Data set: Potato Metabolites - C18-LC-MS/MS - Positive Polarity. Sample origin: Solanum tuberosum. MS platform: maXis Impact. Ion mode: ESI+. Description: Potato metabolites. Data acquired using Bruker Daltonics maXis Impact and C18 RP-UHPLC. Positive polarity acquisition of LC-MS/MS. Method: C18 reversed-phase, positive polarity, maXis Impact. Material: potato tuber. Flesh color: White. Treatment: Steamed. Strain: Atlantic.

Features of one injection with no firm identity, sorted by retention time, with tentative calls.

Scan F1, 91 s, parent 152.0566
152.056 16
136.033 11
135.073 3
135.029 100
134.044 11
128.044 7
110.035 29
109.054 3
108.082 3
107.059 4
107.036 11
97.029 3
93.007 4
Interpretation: Ion formula C5H6N5O+; adduct and structure open. Class: Imidazopyrimidines. A better scan would help confirm this. (p = 0.98).
Assigned peaks: 152.056 = C5H6N5O+ precursor; 135.029 = C5H3N4O+; 110.035 = C4H4N3O+; 107.036 = C4H3N4+

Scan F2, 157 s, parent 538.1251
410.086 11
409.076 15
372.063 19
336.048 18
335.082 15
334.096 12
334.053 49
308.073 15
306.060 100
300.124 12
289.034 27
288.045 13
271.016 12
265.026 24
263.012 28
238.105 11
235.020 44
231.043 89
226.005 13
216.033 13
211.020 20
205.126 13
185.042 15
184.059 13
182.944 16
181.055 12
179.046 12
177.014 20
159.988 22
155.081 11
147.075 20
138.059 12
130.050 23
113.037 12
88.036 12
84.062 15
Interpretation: Low-mass fragments fit 155.081 C7H11N2O2+, 130.050 C5H8NO3+.

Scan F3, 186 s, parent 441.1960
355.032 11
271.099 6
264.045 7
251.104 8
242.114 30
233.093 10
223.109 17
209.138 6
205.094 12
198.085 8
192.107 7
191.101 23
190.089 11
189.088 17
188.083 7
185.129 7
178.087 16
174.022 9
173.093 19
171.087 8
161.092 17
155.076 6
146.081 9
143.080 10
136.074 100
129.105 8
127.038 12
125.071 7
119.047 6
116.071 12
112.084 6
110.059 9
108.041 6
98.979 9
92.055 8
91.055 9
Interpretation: Low-mass fragments fit 171.087 C6H11N4O2+, 161.092 C6H13N2O3+, 146.081 C6H12NO3+, 127.038 C6H7O3+, 125.071 C6H9N2O+, 116.071 C5H10NO2+.
